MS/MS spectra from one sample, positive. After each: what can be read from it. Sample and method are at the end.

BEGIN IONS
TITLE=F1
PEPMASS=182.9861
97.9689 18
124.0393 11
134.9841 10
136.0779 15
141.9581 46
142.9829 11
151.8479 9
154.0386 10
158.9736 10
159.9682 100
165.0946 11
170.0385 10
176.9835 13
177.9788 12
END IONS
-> Likely inorganic or metal-containing ion. This scan alone may not settle the call. Observed at 1.3 min.

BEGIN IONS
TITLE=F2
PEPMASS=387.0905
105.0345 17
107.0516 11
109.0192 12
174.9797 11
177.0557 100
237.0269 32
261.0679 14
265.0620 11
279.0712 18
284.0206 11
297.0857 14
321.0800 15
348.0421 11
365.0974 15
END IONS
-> Ion formula C16H19O11+; adduct and structure open. This scan alone may not settle the call. Observed at 1.4 min.

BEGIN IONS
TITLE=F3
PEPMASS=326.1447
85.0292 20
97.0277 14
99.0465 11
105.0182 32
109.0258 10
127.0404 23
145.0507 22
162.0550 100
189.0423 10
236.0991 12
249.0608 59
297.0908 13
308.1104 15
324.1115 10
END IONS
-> Tentative composition C12H24NO9+. This scan alone may not settle the call. Observed at 1.4 min.

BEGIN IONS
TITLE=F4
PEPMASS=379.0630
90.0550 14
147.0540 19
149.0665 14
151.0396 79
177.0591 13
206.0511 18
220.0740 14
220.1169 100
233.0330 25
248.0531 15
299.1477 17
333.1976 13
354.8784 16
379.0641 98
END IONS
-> Tentative composition C15H16NaO10+. This scan alone may not settle the call. Observed at 1.3 min.

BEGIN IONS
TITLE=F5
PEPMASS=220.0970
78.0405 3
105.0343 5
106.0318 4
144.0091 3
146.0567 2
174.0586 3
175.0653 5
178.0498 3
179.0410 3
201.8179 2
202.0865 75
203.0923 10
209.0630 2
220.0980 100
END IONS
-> Mass differences fit H2O to 202.0865. Ion formula C12H14NO3+; adduct and structure open. This scan alone may not settle the call. Observed at 1.4 min.

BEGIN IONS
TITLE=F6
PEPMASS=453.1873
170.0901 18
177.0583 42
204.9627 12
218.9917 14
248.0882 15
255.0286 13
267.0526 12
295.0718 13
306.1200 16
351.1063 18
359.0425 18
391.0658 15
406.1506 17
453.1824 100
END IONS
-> Ion formula C21H29N2O9+; adduct and structure open. This scan alone may not settle the call. Observed at 1.4 min.

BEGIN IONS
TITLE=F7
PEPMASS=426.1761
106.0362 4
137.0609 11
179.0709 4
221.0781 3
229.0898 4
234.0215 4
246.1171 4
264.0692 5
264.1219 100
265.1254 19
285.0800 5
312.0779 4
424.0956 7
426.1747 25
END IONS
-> Mass differences fit C6H10O5 to 264.1219. Ion C20H28NO9+, likely [M+H]+ of C20H27NO9; structure open. This scan alone may not settle the call. Observed at 1.4 min.

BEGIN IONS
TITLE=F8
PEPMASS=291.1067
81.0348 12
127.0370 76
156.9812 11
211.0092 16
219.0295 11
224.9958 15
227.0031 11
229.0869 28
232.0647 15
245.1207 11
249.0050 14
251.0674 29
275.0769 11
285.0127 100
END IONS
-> Ion formula C12H19O8+; adduct and structure open. This scan alone may not settle the call. Much of the strong signal is not assigned to this ion. Observed at 1.4 min.

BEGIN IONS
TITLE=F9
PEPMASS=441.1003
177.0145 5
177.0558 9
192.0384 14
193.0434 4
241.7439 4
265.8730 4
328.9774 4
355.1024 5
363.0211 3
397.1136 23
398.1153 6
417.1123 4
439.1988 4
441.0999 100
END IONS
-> Mass differences fit C3H2O3 to 355.1024. Tentative composition C17H22NaO12+. Observed at 1.5 min.

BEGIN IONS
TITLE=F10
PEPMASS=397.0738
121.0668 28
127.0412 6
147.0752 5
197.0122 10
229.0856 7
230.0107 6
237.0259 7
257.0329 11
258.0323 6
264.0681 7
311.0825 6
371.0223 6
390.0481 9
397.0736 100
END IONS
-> Tentative composition C15H18NaO11+. This scan alone may not settle the call. Observed at 1.2 min.

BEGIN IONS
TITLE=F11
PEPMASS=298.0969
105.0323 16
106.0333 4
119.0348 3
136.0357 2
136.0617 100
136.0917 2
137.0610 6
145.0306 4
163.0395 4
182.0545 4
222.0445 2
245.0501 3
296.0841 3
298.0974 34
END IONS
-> [M+H]+ of C11H15N5O3S, probably 5'-methylthioadenosine, CSCC1OC(n2cnc3c(N)ncnc32)C(O)C1O. Observed at 1.4 min.
Structure candidates for C11H15N5O3S [M+H]+, most likely first: 5'-methylthioadenosine, CSCC1OC(n2cnc3c(N)ncnc32)C(O)C1O 77% | other 23%

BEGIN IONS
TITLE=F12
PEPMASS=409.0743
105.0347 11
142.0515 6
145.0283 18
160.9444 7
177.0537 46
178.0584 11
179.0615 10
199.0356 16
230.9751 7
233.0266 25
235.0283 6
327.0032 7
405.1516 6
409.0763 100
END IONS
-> Tentative composition C16H18NaO11+. Observed at 1.4 min.
Structure candidates for C16H18O11 [M+Na]+, most likely first: O-Feruloylgalactaric acid, COc1cc(C=CC(=O)OC(C(=O)O)C(O)C(O)C(O)C(=O)O)ccc1O 15% | other 85%

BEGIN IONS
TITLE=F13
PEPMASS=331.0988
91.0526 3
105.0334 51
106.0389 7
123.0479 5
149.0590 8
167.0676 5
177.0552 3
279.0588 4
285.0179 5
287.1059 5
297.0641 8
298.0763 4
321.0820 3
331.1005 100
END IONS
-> Tentative composition C12H20NaO9+. Another ion of the same compound would help confirm this. Observed at 1.4 min.

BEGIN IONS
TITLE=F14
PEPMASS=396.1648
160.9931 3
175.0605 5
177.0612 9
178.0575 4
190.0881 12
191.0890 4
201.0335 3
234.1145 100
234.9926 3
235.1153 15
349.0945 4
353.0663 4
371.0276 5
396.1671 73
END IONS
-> Ion formula C19H26NO8+; adduct and structure open. This scan alone may not settle the call. Observed at 1.4 min.

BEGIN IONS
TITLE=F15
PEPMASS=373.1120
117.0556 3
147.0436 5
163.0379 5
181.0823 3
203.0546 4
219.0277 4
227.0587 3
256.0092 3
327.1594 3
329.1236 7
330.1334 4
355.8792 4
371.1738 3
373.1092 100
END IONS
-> Mass differences fit CO2 to 329.1236. Tentative composition C14H22NaO10+. This scan alone may not settle the call. Observed at 1.3 min.

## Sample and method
Organism or sample type: Citrus sinensis
Acquired on: maXis 4G
Study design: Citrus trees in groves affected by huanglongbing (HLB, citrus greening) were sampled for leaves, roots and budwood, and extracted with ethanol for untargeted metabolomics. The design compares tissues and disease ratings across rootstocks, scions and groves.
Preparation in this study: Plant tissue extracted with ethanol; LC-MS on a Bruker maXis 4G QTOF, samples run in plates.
Health: Unclassified
Genotype: rootstock: Sour Orange
Hlb disease rating: 0.5
Strain: Parson Brown
Material: Budwood
Data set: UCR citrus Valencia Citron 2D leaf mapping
